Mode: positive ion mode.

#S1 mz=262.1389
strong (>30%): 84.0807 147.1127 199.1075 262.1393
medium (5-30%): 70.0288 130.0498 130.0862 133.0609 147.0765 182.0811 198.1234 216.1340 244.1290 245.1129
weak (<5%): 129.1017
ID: Losses from the precursor: NH3 to 245.1129, CH2O2 to 216.1340, CH2O2 + H2O to 198.1234. Tentatively N6-beta-Aspartyllysine, NC(CCCCNC(=O)CC(N)C(=O)O)C(=O)O or a related isomer (C10H19N3O5, [M+H]+). Likely class: Carboxylic acids and derivatives. (p = 0.50). tR 39 s.
Chance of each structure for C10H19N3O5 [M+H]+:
N6-beta-Aspartyllysine, NC(CCCCNC(=O)CC(N)C(=O)O)C(=O)O 0.39
something else 0.61

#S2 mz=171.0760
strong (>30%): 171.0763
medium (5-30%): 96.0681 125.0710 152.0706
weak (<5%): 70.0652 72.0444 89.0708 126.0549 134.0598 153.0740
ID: Losses from the precursor: CH2O2 to 125.0710. [M+H]+ of C7H10N2O3; best candidate, uncertain: 1-methyl-5-imidazolelactic acid, Cn1cncc1CC(O)C(=O)O. Likely class: Azoles. (p = 0.51). tR 42 s.
Chance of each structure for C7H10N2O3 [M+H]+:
1-methyl-5-imidazolelactic acid, Cn1cncc1CC(O)C(=O)O 0.51
2-hydroxy-3-(1-methylimidazol-4-yl)propanoic acid, Cn1cnc(CC(O)C(=O)O)c1 0.07
something else 0.42

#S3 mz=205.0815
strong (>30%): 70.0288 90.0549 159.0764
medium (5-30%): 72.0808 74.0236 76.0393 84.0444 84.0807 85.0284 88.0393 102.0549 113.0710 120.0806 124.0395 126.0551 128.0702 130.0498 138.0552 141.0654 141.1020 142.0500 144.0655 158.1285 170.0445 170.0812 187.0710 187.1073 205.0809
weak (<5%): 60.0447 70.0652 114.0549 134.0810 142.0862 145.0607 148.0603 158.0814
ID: Losses from the precursor: CH2O2 to 159.0764, C2H5NO2 to 130.0498. Best ion formula, uncertain: C7H13N2O5+. Likely class: Carboxylic acids and derivatives. A better scan would help confirm this. (p = 0.90). tR 43 s.

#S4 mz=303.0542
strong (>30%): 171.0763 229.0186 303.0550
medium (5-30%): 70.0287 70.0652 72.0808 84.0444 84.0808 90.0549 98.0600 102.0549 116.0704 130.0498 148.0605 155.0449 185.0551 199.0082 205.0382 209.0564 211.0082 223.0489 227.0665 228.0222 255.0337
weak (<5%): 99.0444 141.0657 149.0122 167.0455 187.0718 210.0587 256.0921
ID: By mass alone: 102.0549 C4H8NO2+, 98.0600 C5H8NO+, 84.0444 C4H6NO+. No confident formula. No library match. tR 56 s.

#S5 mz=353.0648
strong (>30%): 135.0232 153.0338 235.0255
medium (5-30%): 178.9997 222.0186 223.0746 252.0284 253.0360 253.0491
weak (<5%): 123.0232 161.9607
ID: No confident formula. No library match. tR 91 s.

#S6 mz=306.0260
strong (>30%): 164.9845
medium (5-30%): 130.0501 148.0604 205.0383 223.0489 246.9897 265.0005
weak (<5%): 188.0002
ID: Reads as iron adduct ion (FeC10H15N2O4Na+). (p = 0.63). tR 91 s.

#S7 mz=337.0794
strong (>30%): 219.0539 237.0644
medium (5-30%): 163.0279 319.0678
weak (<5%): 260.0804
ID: Candidate ion formulas, none certain: C10H17N4O7S+ 0.44. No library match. tR 91 s.

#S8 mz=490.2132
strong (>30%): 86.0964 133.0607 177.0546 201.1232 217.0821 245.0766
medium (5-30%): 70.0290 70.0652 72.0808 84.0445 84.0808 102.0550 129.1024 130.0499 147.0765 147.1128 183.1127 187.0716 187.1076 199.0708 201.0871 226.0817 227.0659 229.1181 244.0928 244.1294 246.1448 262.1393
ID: Best ion formula, uncertain: C19H32N5O10+. (p = 0.68). tR 135 s.

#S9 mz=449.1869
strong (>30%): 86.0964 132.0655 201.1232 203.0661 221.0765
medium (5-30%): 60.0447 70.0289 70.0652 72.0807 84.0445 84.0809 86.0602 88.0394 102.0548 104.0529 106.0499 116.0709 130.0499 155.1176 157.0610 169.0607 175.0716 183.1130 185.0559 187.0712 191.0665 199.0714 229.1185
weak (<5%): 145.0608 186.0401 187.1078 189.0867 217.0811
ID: Best ion formula, uncertain: C17H29N4O10+. This spectrum alone may not be enough to confirm it. (p = 0.61). tR 136 s.

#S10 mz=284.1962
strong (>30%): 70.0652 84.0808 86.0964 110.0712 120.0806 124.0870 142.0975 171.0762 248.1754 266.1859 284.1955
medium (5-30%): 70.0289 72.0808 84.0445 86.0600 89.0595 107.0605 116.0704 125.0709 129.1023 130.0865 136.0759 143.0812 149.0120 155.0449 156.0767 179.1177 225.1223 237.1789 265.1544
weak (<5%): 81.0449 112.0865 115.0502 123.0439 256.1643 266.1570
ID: Losses from the precursor: H2O to 266.1859, 2 H2O to 248.1754. Best ion formula, uncertain: C14H26N3O3+. This ion alone may not settle the call. (p = 0.87). tR 152 s.

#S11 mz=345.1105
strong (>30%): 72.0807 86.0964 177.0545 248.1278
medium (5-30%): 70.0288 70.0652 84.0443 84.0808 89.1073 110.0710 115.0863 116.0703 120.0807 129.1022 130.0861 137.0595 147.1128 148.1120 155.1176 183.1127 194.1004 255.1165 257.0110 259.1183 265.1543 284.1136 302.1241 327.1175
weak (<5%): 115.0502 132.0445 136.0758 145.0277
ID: Losses from the precursor: SO3 to 265.1543. C14H21N2O6S+; most likely C14H20N2O6S as [M+H]+. No structure assigned. A better scan would help confirm this. (p = 0.84). tR 155 s.
Chance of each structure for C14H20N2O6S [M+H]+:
COc1cc(C=CC(O)=NCCCCN)ccc1OS(=O)(=O)O 0.36
something else 0.64

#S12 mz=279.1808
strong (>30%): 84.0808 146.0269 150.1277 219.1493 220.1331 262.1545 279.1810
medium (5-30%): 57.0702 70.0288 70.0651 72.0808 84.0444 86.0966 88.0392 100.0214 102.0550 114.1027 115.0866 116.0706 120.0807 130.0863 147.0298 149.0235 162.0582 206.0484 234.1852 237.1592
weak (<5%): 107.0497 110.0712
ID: Losses from the precursor: NH3 to 262.1545. By mass alone: 150.1277 C10H16N+, 130.0863 C6H12NO2+, 84.0808 C5H10N+. Possible markers: 84.0808 (lysine or pipecolate immonium). No confident formula. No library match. tR 159 s.

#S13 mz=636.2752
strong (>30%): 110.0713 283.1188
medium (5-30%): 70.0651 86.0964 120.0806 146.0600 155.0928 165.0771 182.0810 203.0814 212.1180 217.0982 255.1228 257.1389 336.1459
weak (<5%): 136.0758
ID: Best ion formula, uncertain: C31H38N7O8+. (p = 0.74). tR 167 s.

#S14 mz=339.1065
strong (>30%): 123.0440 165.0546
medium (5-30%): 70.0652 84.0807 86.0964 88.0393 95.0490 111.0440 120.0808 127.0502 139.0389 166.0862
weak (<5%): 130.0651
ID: By mass alone: 123.0440 C7H7O2+, 120.0808 C8H10N+, 95.0490 C6H7O+. Possible markers: 120.0808 (phenylalanine immonium). No confident formula. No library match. tR 170 s.

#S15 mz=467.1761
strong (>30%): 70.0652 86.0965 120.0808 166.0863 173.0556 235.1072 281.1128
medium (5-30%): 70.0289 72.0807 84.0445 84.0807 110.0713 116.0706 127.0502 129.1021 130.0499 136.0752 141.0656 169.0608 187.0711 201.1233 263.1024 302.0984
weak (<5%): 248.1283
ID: C20H27N4O9+; most likely C20H26N4O9 as [M+H]+. No structure assigned. (p = 0.73). tR 171 s.
Chance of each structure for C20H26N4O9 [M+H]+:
NC(CCC(=O)O)C(=O)NCC(=O)NC(CC(=O)O)C(=O)NC(Cc1ccccc1)C(=O)O (in silico) 0.04
CC(NC(=O)C(N)CC(=O)O)C(=O)NC(CC(=O)O)C(=O)NC(Cc1ccccc1)C(=O)O (in silico) 0.03
CC(N)C(=O)NC(CC(=O)O)C(=O)NC(CC(=O)O)C(=O)NC(Cc1ccccc1)C(=O)O (in silico) 0.03
something else 0.90

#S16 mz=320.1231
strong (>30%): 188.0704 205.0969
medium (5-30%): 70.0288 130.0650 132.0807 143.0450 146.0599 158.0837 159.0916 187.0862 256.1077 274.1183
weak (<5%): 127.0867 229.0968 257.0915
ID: Losses from the precursor: CH2O2 to 274.1183, CH2O2 + H2O to 256.1077. Tentatively NC(CC(=O)NC(Cc1c[nH]c2ccccc12)C(=O)O)C(=O)O or a related isomer (C15H17N3O5, [M+H]+). Likely class: Carboxylic acids and derivatives. (p = 0.52). tR 180 s.
Chance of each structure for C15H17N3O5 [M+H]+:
NC(CC(=O)NC(Cc1c[nH]c2ccccc12)C(=O)O)C(=O)O 0.40
aspartyltryptophan, NC(CC(=O)O)C(=O)NC(Cc1c[nH]c2ccccc12)C(=O)O 0.21
something else 0.39

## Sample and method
Source: Ursus thibetanus
Instrument: Q Exactive
Preparation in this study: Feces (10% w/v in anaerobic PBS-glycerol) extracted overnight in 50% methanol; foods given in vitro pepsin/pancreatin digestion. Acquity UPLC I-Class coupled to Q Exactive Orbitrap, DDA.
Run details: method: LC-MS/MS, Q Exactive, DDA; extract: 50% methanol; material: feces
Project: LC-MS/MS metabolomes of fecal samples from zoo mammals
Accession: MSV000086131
